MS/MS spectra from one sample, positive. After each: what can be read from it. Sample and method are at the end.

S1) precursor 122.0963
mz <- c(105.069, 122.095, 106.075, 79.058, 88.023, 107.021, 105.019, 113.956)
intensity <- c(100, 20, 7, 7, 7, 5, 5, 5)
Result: Ion formula C8H12N+; adduct and structure open. A better scan would help confirm this. Eluted at 304 s.
Annotated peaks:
m/z 105.069 C8H9+

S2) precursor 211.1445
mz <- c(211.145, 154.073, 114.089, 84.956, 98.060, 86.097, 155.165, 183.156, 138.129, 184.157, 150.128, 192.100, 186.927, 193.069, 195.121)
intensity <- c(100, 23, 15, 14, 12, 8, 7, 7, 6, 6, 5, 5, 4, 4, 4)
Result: [M+H]+ of C11H18N2O2; probably Cyclo(proline-leucine), CC(C)CC1NC(=O)C2CCCN2C1=O or a near isomer. Eluted at 298 s.

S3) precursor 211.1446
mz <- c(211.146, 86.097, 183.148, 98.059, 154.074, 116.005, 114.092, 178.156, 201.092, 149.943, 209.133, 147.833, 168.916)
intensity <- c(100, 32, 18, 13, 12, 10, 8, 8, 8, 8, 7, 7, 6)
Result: By mass alone: 98.059 C5H8NO+, 86.097 C5H12N+. Often a marker: 86.097 (leucine or isoleucine immonium); isomers are possible. Eluted at 302 s.

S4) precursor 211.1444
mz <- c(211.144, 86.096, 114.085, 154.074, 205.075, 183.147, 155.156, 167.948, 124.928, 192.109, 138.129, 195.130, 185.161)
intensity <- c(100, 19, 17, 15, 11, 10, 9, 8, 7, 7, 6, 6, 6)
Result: Likely formula C11H18N2O2 ([M+H]+, ion C11H19N2O2+). Eluted at 306 s.

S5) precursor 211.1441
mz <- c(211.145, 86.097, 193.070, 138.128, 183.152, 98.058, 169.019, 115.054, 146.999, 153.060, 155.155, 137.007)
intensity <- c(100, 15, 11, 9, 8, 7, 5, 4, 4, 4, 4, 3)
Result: Tentatively Cyclo(proline-leucine), CC(C)CC1NC(=O)C2CCCN2C1=O or a related isomer (C11H18N2O2, [M+H]+). Eluted at 309 s.

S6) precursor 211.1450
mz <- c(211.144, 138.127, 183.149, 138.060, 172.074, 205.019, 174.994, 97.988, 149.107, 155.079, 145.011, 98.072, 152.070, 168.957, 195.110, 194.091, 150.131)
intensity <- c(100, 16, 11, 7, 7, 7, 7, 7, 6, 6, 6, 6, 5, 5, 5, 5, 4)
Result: Ion formula C11H19N2O2+; adduct and structure open. A better scan would help confirm this. Eluted at 303 s.

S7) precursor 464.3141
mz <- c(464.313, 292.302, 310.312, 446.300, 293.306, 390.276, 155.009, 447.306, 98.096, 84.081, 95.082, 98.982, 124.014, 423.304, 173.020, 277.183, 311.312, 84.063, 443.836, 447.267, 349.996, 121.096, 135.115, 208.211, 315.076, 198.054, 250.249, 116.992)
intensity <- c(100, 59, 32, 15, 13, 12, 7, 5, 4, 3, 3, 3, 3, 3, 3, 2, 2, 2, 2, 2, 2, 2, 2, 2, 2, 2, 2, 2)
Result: Ion formula probably C23H47NO6P+. A better scan would help confirm this. Eluted at 305 s.

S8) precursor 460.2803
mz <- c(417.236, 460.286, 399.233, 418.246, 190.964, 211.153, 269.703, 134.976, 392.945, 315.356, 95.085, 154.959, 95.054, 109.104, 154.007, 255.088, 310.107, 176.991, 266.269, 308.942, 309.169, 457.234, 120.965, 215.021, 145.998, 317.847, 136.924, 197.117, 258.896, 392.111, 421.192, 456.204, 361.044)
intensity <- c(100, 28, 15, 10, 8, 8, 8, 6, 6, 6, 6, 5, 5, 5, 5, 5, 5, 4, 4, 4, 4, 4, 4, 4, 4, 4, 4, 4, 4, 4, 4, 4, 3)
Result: A weak lead: LPE O-16:1, C21H44NO6P, [M+Na]+. Eluted at 298 s.
Annotated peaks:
m/z 95.085 C7H11+
m/z 176.991 C3H7NaO5P+
m/z 417.236 C19H39NaO6P+

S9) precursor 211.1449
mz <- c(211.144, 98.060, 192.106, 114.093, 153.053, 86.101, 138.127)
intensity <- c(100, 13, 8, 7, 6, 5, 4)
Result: Ion formula C11H19N2O2+; adduct and structure open. A better scan would help confirm this. Eluted at 296 s.

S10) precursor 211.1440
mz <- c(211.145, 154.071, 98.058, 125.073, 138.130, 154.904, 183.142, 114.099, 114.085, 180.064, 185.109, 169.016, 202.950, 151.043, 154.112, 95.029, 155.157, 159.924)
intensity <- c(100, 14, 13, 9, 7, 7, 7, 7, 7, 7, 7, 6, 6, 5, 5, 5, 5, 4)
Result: Ion formula C11H19N2O2+; adduct and structure open. A better scan would help confirm this. Eluted at 304 s.

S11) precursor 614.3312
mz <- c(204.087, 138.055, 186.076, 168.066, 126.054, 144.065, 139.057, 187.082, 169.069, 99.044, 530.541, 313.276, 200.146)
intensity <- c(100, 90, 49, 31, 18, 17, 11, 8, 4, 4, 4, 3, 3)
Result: By mass alone: 144.065 C6H10NO3+, 138.055 C7H8NO2+. Eluted at 295 s.

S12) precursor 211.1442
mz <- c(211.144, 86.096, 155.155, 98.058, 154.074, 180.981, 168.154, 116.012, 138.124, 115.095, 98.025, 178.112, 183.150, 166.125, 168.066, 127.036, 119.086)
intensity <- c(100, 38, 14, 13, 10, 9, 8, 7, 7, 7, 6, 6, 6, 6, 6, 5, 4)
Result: Ion formula C11H19N2O2+; adduct and structure open. Eluted at 310 s.

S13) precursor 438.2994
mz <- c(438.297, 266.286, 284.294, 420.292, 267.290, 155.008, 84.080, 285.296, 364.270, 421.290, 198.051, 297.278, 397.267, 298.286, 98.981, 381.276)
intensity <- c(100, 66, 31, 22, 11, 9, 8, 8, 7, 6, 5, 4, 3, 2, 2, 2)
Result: Ion formula C21H45NO6P+; adduct and structure open. A better scan would help confirm this. Eluted at 296 s.

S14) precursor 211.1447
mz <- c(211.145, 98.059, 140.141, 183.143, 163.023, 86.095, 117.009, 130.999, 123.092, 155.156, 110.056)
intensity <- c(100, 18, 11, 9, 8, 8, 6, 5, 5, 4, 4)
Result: Ion formula C11H19N2O2+; adduct and structure open. A better scan would help confirm this. Eluted at 300 s.

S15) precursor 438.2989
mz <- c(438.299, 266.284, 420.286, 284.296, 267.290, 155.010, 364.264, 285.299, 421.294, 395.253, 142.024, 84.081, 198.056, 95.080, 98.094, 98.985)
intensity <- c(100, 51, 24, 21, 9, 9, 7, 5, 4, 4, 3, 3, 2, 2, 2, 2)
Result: Ion formula C21H45NO6P+; adduct and structure open. A better scan would help confirm this. Eluted at 298 s.
Annotated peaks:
m/z 84.081 C5H10N+
m/z 155.010 C3H8O5P+
m/z 266.284 C18H36N+
m/z 420.286 C21H43NO5P+
m/z 438.299 precursor

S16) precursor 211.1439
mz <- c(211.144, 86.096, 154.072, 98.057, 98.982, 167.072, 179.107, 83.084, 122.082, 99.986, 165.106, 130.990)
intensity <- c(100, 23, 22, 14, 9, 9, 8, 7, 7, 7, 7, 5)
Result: Likely formula C11H18N2O2 ([M+H]+, ion C11H19N2O2+). Eluted at 309 s.

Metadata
Source given for the study: Homo sapiens
Instrument: maXis
Study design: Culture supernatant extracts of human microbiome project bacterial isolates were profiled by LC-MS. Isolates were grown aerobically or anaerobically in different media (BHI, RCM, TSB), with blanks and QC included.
Material: culture supernatant
Setting: anaerobic
Medium: brain heart infusion broth
Strain: Fusobacterium sp. 2 1 31
Method: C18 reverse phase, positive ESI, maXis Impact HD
Extract: SPE, 100% methanol elution
Project: HMP cultures full set
MassIVE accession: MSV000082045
